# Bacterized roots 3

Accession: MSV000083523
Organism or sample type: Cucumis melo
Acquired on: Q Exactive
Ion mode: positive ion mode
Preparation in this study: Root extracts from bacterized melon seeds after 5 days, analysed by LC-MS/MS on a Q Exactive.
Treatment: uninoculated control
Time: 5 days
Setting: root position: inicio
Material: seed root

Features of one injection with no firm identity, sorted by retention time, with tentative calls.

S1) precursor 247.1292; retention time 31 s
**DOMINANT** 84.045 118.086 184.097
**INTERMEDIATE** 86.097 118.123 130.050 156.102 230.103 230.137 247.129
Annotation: Likely gamma-glutamylvaline, CC(C)C(NC(=O)CCC(N)C(=O)O)C(=O)O (C10H18N2O5, [M+H]+). Class: Carboxylic acids and derivatives. Confidence 0.71.
Assigned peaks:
  247.129 = C10H19N2O5+ precursor
  230.103 = C10H16NO5+ (NH3 lost)
  184.097 = C9H14NO3+ (CH5NO2 lost)
  156.102 = C8H14NO2+ (C2H5NO3 lost)
  130.050 = C5H8NO3+
  118.123 = C6H16NO+
  118.086 = C5H12NO2+
  86.097 = C5H12N+
  84.045 = C4H6NO+
Chance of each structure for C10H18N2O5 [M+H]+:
  gamma-glutamylvaline, CC(C)C(NC(=O)CCC(N)C(=O)O)C(=O)O: 71%
  2-amino-5-[[(1S)-1-carboxybutyl]amino]-5-oxopentanoic acid, CCCC(NC(=O)CCC(N)C(=O)O)C(=O)O: 8%
  not listed: 21%

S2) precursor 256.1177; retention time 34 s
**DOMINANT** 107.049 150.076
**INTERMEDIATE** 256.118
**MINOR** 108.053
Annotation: Ranked ion formulas (unconfirmed): C12H18NO5+, score 0.89. The first would be C12H17NO5 as [M+H]+. Assuming C12H18NO5+: assigned ions: 150.076 C5H12NO4+, 107.049 C7H7O+.

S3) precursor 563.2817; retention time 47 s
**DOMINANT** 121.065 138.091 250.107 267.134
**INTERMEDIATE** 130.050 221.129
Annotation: Ranked ion formulas (unconfirmed): C25H43N2O12+, score 0.79. Assuming C25H43N2O12+: main product ions: 267.134 C13H19N2O4+, 250.107 C13H16NO4+, 221.129 C12H17N2O2+, 138.091 C8H12NO+, 130.050 C5H8NO3+, 121.065 C8H9O+.

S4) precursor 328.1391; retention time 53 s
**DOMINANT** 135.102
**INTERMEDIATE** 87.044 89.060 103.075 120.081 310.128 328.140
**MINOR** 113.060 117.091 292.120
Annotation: Tentatively O=CC(NC(Cc1ccccc1)C(=O)O)C(O)C(O)C(O)CO (C15H21NO7, [M+H]+). Class: Carboxylic acids and derivatives. Confidence 0.62.
Assigned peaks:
  328.140 = C15H22NO7+ precursor
  310.128 = C15H20NO6+ (H2O lost)
  135.102 = C6H15O3+
  120.081 = C8H10N+
  103.075 = C5H11O2+
  89.060 = C4H9O2+
  87.044 = C4H7O2+
Chance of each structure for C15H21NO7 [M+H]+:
  O=CC(NC(Cc1ccccc1)C(=O)O)C(O)C(O)C(O)CO: 62%
  NC(Cc1ccccc1)C(=O)OCC(O)C(O)C(O)C(O)C=O: 8%
  NC(Cc1ccccc1)C(=O)OC(C=O)C(O)C(O)C(O)CO: 3%
  not listed: 27%

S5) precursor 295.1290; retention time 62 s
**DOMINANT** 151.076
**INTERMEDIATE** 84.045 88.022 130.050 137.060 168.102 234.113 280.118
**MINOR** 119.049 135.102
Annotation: Ion formula probably C14H19N2O5+. Confidence 0.76.
Assigned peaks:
  234.113 = C13H16NO3+ (CH3NO2 lost)
  168.102 = C9H14NO2+
  151.076 = C9H11O2+
  137.060 = C8H9O2+
  130.050 = C5H8NO3+
  84.045 = C4H6NO+

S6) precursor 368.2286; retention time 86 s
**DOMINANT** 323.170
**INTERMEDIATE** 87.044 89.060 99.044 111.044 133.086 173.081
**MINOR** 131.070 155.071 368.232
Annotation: Precursor loses C2H7N to 323.170. Ranked ion formulas (unconfirmed): C16H34NO8+, score 0.85. Assuming C16H34NO8+: fragments: 323.170 C14H27O8+, 173.081 C8H13O4+, 155.071 C8H11O3+, 133.086 C6H13O3+, 111.044 C6H7O2+, 99.044 C5H7O2+, 89.060 C4H9O2+, 87.044 C4H7O2+.

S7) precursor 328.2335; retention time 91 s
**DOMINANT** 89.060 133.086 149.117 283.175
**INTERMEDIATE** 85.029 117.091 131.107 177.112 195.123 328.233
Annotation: Tentatively CCOCCOCCOCCOCCOCCOCCO (C14H30O7, [M+NH4]+). Class: Organooxygen compounds. Confidence 0.58.
Assigned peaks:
  328.233 = C14H34NO7+ precursor
  283.175 = C12H27O7+ (C2H7N lost)
  195.123 = C8H19O5+
  177.112 = C8H17O4+
  149.117 = C7H17O3+
  133.086 = C6H13O3+
  131.107 = C7H15O2+
  117.091 = C6H13O2+
  89.060 = C4H9O2+
  85.029 = C4H5O2+
Chance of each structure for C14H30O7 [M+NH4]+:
  CCOCCOCCOCCOCCOCCOCCO: 58%
  not listed: 42%

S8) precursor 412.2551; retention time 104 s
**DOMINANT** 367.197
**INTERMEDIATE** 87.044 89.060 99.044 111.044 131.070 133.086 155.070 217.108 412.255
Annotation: Ion formula probably C18H38NO9+. The call may need more than this one scan. Confidence 0.64.
Assigned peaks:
  412.255 = C18H38NO9+ precursor
  367.197 = C16H31O9+ (C2H7N lost)
  217.108 = C10H17O5+
  155.070 = C8H11O3+
  133.086 = C6H13O3+
  131.070 = C6H11O3+
  111.044 = C6H7O2+
  99.044 = C5H7O2+
  89.060 = C4H9O2+
  87.044 = C4H7O2+

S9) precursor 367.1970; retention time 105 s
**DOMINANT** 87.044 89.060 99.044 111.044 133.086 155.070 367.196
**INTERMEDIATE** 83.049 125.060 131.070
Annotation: C16H31O9+; most likely C16H30O9 as [M+H]+. No structure assigned. Confidence 0.75.
Assigned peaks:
  367.196 = C16H31O9+ precursor
  155.070 = C8H11O3+
  133.086 = C6H13O3+
  131.070 = C6H11O3+
  125.060 = C7H9O2+
  111.044 = C6H7O2+
  99.044 = C5H7O2+
  89.060 = C4H9O2+
  87.044 = C4H7O2+
  83.049 = C5H7O+
Chance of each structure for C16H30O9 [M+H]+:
  OCCOCCOCCOC=COC=COCCOCCOCCO: 40%
  OCCOCCOCCOC1COC2C(OCCOCCO)COC12 (in silico): 6%
  not listed: 54%

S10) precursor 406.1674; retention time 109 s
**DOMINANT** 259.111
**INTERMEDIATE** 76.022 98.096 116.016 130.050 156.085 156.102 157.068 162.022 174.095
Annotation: Small ions: 156.102 C8H14NO2+, 130.050 C5H8NO3+, 98.096 C6H12N+. Ranked ion formulas (unconfirmed): C21H28NO5S+, score 0.10.

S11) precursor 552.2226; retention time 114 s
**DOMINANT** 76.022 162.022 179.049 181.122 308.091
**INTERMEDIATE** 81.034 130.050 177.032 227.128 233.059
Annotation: Small ions: 130.050 C5H8NO3+, 81.034 C5H5O+.

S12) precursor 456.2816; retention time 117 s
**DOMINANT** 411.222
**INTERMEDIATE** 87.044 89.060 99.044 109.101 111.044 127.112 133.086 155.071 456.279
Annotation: Precursor loses C2H7N to 411.222. Ranked ion formulas (unconfirmed): C20H42NO10+, score 0.65. Assuming C20H42NO10+: main product ions: 411.222 C18H35O10+, 155.071 C8H11O3+, 133.086 C6H13O3+, 127.112 C8H15O+, 111.044 C6H7O2+, 109.101 C8H13+, 99.044 C5H7O2+, 89.060 C4H9O2+, 87.044 C4H7O2+.

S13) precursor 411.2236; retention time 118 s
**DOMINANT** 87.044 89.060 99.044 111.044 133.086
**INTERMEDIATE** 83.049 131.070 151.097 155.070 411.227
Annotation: C18H35O10+; most likely C18H34O10 as [M+H]+. No structure assigned. Confidence 0.87.
Assigned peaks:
  411.227 = C18H35O10+ precursor
  155.070 = C8H11O3+
  151.097 = C6H15O4+
  133.086 = C6H13O3+
  131.070 = C6H11O3+
  111.044 = C6H7O2+
  99.044 = C5H7O2+
  89.060 = C4H9O2+
  87.044 = C4H7O2+
  83.049 = C5H7O+
Chance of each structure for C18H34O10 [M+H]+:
  OCCOCCOCCOC1COC2C(OCCOCCOCCO)COC12 (in silico): 10%
  not listed: 90%

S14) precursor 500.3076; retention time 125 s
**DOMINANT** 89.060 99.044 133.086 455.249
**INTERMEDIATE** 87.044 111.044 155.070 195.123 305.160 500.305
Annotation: Ion formula probably C22H46NO11+. Confidence 0.64.
Assigned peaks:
  500.305 = C22H46NO11+ precursor
  455.249 = C20H39O11+ (C2H7N lost)
  195.123 = C8H19O5+
  155.070 = C8H11O3+
  133.086 = C6H13O3+
  111.044 = C6H7O2+
  99.044 = C5H7O2+
  89.060 = C4H9O2+
  87.044 = C4H7O2+
Chance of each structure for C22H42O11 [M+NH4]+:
  CCOCCOCCOCCOC1COC2C(OCCOCCOCCOCCO)COC12 (in silico): 12%
  not listed: 88%

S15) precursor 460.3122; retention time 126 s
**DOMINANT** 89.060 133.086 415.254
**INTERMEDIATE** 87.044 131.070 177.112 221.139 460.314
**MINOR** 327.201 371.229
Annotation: Tentatively PEG-10EO, CCOCCOCCOCCOCCOCCOCCOCCOCCOCCO (C20H42O10, [M+NH4]+). Class: Organooxygen compounds. Confidence 0.55.
Assigned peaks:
  460.314 = C20H46NO10+ precursor
  415.254 = C18H39O10+ (C2H7N lost)
  371.229 = C16H35O9+ (C4H11NO lost)
  327.201 = C14H31O8+
  221.139 = C10H21O5+
  177.112 = C8H17O4+
  133.086 = C6H13O3+
  131.070 = C6H11O3+
  89.060 = C4H9O2+
  87.044 = C4H7O2+
Chance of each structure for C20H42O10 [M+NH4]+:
  PEG-10EO, CCOCCOCCOCCOCCOCCOCCOCCOCCOCCO: 55%
  not listed: 45%

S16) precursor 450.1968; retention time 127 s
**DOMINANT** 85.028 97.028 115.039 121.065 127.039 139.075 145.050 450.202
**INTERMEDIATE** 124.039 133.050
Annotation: Ranked ion formulas (unconfirmed): C19H32NO11+, score 0.81. Assuming C19H32NO11+: peaks explained: 145.050 C6H9O4+, 139.075 C8H11O2+, 133.050 C5H9O4+, 127.039 C6H7O3+, 121.065 C8H9O+, 115.039 C5H7O3+, 97.028 C5H5O2+, 85.028 C4H5O2+. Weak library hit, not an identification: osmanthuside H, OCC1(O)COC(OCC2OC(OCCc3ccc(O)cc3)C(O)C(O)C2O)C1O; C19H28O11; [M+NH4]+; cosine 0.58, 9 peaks.

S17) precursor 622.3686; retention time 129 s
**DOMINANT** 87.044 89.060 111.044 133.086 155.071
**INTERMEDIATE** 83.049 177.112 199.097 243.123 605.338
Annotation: Small ions: 155.071 C8H11O3+, 133.086 C6H13O3+, 111.044 C6H7O2+, 89.060 C4H9O2+, 87.044 C4H7O2+, 83.049 C5H7O+. Often a marker: 133.086 (polyethylene glycol unit), 89.060 (polyethylene glycol unit); isomers are possible. Ranked ion formulas (unconfirmed): C32H52N3O9+, score 0.30.

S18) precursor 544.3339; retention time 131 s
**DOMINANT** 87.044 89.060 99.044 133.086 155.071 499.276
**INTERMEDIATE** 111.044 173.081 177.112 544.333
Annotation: Ion formula probably C24H50NO12+. Confidence 0.75.
Assigned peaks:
  544.333 = C24H50NO12+ precursor
  499.276 = C22H43O12+ (C2H7N lost)
  177.112 = C8H17O4+
  173.081 = C8H13O4+
  155.071 = C8H11O3+
  133.086 = C6H13O3+
  111.044 = C6H7O2+
  99.044 = C5H7O2+
  89.060 = C4H9O2+
  87.044 = C4H7O2+

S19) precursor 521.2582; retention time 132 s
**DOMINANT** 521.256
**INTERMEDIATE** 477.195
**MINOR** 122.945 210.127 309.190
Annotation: C22H42NaO12+; most likely C22H42O12 as [M+Na]+. No structure assigned. Another ion of the same compound would help confirm this. Confidence 0.71.
Assigned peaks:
  521.256 = C22H42NaO12+ precursor
  477.195 = C19H34NaO12+ (C3H8 lost)

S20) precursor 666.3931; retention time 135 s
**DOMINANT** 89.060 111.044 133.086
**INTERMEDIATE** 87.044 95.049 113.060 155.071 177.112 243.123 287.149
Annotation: Tentatively CCCCOCCOCCOC1OC(CO)C(O)C(O)C1O or a related isomer (C14H28O8, [2M+NH4]+). Another ion of the same compound would help confirm this. Confidence 0.61.
Assigned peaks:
  287.149 = C14H23O6+
  243.123 = C12H19O5+
  177.112 = C8H17O4+
  155.071 = C8H11O3+
  133.086 = C6H13O3+
  113.060 = C6H9O2+
  111.044 = C6H7O2+
  95.049 = C6H7O+
  89.060 = C4H9O2+
  87.044 = C4H7O2+

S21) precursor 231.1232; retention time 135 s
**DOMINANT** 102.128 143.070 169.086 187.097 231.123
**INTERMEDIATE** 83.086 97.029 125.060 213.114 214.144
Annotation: Ion formula probably C11H19O5+. Confidence 0.57.
Assigned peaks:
  231.123 = C11H19O5+ precursor
  187.097 = C9H15O4+ (C2H4O lost)
  169.086 = C9H13O3+ (C2H6O2 lost)
  143.070 = C7H11O3+ (C4H8O2 lost)
  125.060 = C7H9O2+
  97.029 = C5H5O2+
  83.086 = C6H11+

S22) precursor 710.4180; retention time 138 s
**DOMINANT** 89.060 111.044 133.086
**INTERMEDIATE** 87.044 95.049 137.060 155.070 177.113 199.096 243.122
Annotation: Small ions: 137.060 C8H9O2+, 133.086 C6H13O3+, 111.044 C6H7O2+, 95.049 C6H7O+, 89.060 C4H9O2+, 87.044 C4H7O2+. Often a marker: 133.086 (polyethylene glycol unit), 89.060 (polyethylene glycol unit); isomers are possible.

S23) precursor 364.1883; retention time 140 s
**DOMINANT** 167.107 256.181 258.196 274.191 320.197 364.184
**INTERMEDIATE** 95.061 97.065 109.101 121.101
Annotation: Small ions: 121.101 C9H13+, 109.101 C8H13+, 97.065 C6H9O+, 95.061 C5H7N2+. Ranked ion formulas (unconfirmed): C18H26N3O5+, score 0.11.

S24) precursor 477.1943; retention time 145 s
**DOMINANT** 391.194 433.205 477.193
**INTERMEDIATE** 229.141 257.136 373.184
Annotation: Precursor loses CO2 to 433.205, C3H2O3 to 391.194. Ranked ion formulas (unconfirmed): C19H34NaO12+, score 0.63. The first would be C19H34O12 as [M+Na]+. Assuming C19H34NaO12+: main product ions: 433.205 C18H34NaO10+, 391.194 C16H32NaO9+, 373.184 C16H30NaO8+, 257.136 C11H22NaO5+, 229.141 C10H22NaO4+.

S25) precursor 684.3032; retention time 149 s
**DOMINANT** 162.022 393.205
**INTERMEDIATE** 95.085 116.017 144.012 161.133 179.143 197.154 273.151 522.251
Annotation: Precursor loses C6H10O5 to 522.251. Small ions: 161.133 C12H17+, 95.085 C7H11+.

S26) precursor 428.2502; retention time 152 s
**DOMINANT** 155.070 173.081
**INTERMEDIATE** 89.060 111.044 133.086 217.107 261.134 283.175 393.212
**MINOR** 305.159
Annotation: Tentatively O=C(O)CCCCC(=O)OCCOCCOCCOCCOCCOCCO or a related isomer (C18H34O10, [M+NH4]+). Confidence 0.52.
Assigned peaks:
  393.212 = C18H33O9+ (H2O + NH3 lost)
  283.175 = C12H27O7+
  217.107 = C10H17O5+
  173.081 = C8H13O4+
  155.070 = C8H11O3+
  133.086 = C6H13O3+
  111.044 = C6H7O2+
  89.060 = C4H9O2+
Chance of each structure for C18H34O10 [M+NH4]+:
  O=C(O)CCCCC(=O)OCCOCCOCCOCCOCCOCCO: 38%
  not listed: 62%

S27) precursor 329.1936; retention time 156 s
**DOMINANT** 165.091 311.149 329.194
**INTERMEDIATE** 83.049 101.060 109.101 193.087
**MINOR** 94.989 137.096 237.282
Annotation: Small ions: 109.101 C8H13+, 101.060 C5H9O2+, 83.049 C5H7O+.

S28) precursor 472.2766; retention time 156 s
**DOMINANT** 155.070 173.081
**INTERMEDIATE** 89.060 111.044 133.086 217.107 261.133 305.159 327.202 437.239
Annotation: Tentatively O=C(O)CCCCC(=O)OCCOCCOCCOCCOCCOCCOCCO or a related isomer (C20H38O11, [M+NH4]+). Confidence 0.51.
Assigned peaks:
  437.239 = C20H37O10+ (H2O + NH3 lost)
  327.202 = C14H31O8+
  217.107 = C10H17O5+
  173.081 = C8H13O4+
  155.070 = C8H11O3+
  133.086 = C6H13O3+
  111.044 = C6H7O2+
  89.060 = C4H9O2+
Chance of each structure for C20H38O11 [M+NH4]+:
  O=C(O)CCCCC(=O)OCCOCCOCCOCCOCCOCCOCCO: 42%
  not listed: 58%

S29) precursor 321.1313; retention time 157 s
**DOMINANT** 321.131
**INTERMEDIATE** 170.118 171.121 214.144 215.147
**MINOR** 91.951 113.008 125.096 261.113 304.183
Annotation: The ion is C15H22NaO6+. Another ion of the same compound would help confirm this.

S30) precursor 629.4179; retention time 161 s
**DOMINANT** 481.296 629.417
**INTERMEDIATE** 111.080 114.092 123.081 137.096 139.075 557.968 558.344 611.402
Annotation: Small ions: 137.096 C9H13O+, 123.081 C8H11O+, 114.092 C6H12NO+. Ranked ion formulas (unconfirmed): C36H57N2O7+, score 0.17.
